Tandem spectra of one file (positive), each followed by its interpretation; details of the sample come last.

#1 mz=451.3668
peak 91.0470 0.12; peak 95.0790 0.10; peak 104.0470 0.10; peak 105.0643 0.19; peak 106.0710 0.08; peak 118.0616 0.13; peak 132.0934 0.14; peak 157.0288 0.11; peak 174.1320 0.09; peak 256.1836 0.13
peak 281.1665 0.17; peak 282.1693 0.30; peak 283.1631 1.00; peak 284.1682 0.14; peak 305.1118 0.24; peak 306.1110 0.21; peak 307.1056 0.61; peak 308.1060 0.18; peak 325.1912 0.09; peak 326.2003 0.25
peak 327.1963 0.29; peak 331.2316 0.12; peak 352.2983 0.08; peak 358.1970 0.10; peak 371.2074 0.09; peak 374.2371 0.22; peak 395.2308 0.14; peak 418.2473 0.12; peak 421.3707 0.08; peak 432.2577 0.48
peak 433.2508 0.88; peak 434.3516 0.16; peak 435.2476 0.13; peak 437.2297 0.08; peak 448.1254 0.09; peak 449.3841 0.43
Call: The ion is C24H51O7+. Another ion of the same compound would help confirm this. Much of the strong signal is not assigned to this ion. It comes off at 27.3 min.

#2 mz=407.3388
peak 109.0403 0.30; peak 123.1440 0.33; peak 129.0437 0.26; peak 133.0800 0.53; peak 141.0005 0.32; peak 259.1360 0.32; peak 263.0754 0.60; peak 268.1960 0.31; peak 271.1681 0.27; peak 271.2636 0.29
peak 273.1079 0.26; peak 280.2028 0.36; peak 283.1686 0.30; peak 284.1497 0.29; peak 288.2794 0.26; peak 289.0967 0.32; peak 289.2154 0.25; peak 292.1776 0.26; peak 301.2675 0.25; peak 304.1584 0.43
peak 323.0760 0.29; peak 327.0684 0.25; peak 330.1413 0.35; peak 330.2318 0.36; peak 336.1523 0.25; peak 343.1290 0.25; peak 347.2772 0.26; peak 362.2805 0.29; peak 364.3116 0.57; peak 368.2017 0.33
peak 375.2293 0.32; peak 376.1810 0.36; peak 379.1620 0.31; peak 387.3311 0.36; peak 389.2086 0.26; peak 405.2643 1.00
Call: The ion is C22H47O6+. Another ion of the same compound would help confirm this. Much of the strong signal is not assigned to this ion. It comes off at 27.4 min.

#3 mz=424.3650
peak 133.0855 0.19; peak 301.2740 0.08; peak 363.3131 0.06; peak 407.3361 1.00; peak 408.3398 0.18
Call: [M+NH4]+ of C22H46O6; a weak lead is Laureth-5, CCCCCCCCCCCCOCCOCCOCCOCCOCCO or something close to it. Class: Organooxygen compounds. It comes off at 27.4 min.
Assigned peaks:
407.3361 = C22H47O6+ (loss of NH3)
Chance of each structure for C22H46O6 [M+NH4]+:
0.67 Laureth-5, CCCCCCCCCCCCOCCOCCOCCOCCOCCO
0.04 CC(C)CCCCCCCCCOCCOCCOCCOCCOCCO
0.03 CCCCCC(C)CCCCCOCCOCCOCCOCCOCCO
0.03 CCCCCCC(C)CCCCOCCOCCOCCOCCOCCO
0.23 not listed

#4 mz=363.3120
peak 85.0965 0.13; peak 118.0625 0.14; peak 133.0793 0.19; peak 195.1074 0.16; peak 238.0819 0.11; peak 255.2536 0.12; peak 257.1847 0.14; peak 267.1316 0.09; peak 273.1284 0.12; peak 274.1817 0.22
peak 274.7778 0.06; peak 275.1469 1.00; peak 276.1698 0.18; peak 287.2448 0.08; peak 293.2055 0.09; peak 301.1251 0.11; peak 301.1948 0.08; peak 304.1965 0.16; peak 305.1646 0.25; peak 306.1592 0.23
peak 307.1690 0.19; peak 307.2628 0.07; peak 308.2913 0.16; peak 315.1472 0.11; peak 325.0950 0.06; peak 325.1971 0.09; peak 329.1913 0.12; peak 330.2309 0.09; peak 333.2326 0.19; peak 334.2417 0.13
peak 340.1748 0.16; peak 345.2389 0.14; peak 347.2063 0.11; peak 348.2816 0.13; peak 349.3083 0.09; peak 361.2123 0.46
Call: The ion is C20H43O5+. Another ion of the same compound would help confirm this. Much of the strong signal is not assigned to this ion. It comes off at 27.4 min.

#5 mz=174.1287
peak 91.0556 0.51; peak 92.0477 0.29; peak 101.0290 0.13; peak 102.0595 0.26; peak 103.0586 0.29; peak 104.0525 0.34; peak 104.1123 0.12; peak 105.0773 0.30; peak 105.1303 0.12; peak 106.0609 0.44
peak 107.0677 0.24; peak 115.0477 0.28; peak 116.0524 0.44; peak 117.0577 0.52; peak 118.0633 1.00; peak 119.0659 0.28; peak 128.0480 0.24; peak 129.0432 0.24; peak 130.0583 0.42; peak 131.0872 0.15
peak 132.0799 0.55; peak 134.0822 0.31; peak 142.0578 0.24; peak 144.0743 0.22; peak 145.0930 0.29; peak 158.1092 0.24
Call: Ion C12H16N+, likely [M+H]+ of C12H15N; structure open. Much of the strong signal is not assigned to this ion. It comes off at 27.6 min.

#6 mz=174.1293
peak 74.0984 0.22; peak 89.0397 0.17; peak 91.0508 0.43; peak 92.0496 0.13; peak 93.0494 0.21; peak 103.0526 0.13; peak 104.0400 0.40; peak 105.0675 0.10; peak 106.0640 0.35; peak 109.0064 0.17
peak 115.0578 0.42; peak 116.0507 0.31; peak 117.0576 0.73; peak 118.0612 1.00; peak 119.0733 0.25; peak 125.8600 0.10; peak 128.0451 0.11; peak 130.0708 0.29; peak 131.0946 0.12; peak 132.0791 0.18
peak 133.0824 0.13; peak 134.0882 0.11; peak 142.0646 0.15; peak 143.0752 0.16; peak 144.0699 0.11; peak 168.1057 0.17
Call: The ion is C12H16N+. A better scan would help confirm this. Much of the strong signal is not assigned to this ion. It comes off at 27.6 min.

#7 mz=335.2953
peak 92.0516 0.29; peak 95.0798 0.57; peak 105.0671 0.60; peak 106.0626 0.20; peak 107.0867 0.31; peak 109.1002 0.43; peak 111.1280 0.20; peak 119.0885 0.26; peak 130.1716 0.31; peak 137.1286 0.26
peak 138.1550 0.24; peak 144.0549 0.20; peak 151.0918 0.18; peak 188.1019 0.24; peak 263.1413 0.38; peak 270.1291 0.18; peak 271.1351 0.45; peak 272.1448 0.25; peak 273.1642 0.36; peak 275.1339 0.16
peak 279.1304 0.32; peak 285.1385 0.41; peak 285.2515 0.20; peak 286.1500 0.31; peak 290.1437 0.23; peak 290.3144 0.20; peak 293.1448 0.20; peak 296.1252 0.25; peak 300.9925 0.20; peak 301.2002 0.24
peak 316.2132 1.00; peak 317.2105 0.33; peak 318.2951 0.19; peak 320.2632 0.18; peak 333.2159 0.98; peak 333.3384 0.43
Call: Tentative composition C22H39O2+. Another ion of the same compound would help confirm this. Much of the strong signal is not assigned to this ion. It comes off at 27.8 min.

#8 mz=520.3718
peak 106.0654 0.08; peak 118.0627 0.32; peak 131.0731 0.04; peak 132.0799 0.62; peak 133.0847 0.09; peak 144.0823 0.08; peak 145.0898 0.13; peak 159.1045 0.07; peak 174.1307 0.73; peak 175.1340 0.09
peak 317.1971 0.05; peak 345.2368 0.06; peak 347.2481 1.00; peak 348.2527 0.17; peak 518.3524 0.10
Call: Tentative formulas, best first: C27H54NO6S+, score 0.22. Low-mass fragments fit 106.0654 C7H8N+. It comes off at 27.9 min.

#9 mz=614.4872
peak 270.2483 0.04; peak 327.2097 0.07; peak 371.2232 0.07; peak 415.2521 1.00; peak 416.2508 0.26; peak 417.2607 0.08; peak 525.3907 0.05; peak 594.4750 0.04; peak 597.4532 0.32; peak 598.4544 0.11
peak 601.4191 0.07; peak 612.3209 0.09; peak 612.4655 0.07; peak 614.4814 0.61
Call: Tentative composition C31H68NO10+. A better scan would help confirm this. It comes off at 28.0 min.
Assigned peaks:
614.4814 = C31H68NO10+ precursor
597.4532 = C31H65O10+ (loss of NH3)
416.2508 = C17H38NO10+
415.2521 = C18H39O10+
371.2232 = C16H35O9+

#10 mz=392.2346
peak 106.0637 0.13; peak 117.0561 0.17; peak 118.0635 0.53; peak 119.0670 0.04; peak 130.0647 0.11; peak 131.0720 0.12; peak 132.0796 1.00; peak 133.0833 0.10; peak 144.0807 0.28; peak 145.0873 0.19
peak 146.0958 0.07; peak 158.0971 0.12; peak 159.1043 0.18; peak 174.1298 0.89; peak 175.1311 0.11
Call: Tentative composition C24H30N3O2+. It comes off at 28.1 min.
Assigned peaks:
158.0971 = C11H12N+
146.0958 = C10H12N+
144.0807 = C10H10N+
132.0796 = C9H10N+
130.0647 = C9H8N+
118.0635 = C8H8N+
106.0637 = C7H8N+

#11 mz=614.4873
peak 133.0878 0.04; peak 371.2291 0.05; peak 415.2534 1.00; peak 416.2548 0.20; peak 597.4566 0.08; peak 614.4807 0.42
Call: Ion C31H68NO10+, likely [M+NH4]+ of C31H64O10; structure open. It comes off at 28.2 min.
Assigned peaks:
614.4807 = C31H68NO10+ precursor
597.4566 = C31H65O10+ (loss of NH3)
415.2534 = C18H39O10+
371.2291 = C16H35O9+
Chance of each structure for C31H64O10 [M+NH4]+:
0.05 CCCCCCCCCCCCCOCCOCCOCCOCCOCCOCCOCCOCCOCCO
0.05 CCCCCCCC(CCCCC)OCCOCCOCCOCCOCCOCCOCCOCCOCCO
0.03 CCCCCCCCCCCC(C)OCCOCCOCCOCCOCCOCCOCCOCCOCCO (in silico)
0.87 not listed

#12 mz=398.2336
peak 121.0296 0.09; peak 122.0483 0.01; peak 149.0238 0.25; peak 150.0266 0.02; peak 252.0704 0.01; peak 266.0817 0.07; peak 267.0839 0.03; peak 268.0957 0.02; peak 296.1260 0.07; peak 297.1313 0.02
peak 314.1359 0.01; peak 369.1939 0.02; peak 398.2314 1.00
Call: [M+H]+ of C24H31NO4; best candidate, uncertain: Diethylamino hydroxybenzoyl hexyl benzoate, CCCCCCOC(=O)c1ccccc1C(=O)c1ccc(N(CC)CC)cc1O. It comes off at 28.2 min.
Assigned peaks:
398.2314 = C24H32NO4+ precursor
314.1359 = C18H20NO4+ (loss of C6H12)
296.1260 = C18H18NO3+
268.0957 = C16H14NO3+
149.0238 = C8H5O3+
Chance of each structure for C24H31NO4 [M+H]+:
0.53 Diethylamino hydroxybenzoyl hexyl benzoate, CCCCCCOC(=O)c1ccccc1C(=O)c1ccc(N(CC)CC)cc1O
0.47 not listed

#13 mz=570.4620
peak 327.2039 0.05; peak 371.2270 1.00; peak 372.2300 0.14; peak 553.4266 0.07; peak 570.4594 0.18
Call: Tentative composition C29H64NO9+. It comes off at 28.3 min.
Assigned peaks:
570.4594 = C29H64NO9+ precursor
553.4266 = C29H61O9+ (loss of NH3)
371.2270 = C16H35O9+
Chance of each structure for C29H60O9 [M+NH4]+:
0.26 CCCCCCCCCCCC(C)OCCOCCOCCOCCOCCOCCOCCOCCO
0.03 CCCCCCCCCCC(CC)OCCOCCOCCOCCOCCOCCOCCOCCO (in silico)
0.71 not listed

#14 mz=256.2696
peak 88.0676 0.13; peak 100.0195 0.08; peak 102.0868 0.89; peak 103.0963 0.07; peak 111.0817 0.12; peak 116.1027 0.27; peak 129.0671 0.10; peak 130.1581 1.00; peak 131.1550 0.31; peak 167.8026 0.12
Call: No confident match or formula. It comes off at 28.8 min.

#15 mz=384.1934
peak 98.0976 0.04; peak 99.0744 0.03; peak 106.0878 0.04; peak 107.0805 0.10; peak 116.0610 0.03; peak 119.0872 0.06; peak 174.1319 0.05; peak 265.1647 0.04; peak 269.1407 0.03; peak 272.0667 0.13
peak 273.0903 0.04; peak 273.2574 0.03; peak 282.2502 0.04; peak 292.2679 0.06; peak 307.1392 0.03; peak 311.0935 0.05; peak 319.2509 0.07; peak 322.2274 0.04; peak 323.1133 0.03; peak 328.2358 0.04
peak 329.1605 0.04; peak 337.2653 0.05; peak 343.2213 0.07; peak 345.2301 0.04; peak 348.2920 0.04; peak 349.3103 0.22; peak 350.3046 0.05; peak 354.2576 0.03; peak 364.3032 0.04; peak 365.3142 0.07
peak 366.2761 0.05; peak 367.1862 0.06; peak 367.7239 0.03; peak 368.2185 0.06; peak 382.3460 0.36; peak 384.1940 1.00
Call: Tentative composition C24H27NNaO2+. Another ion of the same compound would help confirm this. It comes off at 28.9 min.

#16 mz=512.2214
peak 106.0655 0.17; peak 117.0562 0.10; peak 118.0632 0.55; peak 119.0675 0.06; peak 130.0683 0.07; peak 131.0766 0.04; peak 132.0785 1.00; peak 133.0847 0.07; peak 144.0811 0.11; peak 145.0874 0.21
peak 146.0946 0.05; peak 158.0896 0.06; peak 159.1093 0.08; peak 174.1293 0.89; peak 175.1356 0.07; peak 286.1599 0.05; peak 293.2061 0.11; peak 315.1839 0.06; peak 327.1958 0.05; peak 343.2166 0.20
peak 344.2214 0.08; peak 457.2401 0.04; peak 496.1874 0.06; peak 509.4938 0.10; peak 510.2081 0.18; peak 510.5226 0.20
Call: Low-mass fragments fit 144.0811 C10H10N+, 106.0655 C7H8N+. It comes off at 28.9 min.

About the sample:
Mass spectrometer: micrOTOF-Q II
Preparation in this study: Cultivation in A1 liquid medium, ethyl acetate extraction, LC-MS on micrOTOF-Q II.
Extract: ethyl acetate
Run type: medium control
Material: bacterial culture extract
Method: micrOTOF-Q II
Medium: A1 liquid medium
Project: Marine Bacteria from Sao / Brazil
Keywords: Marine, Bacteria
Accession: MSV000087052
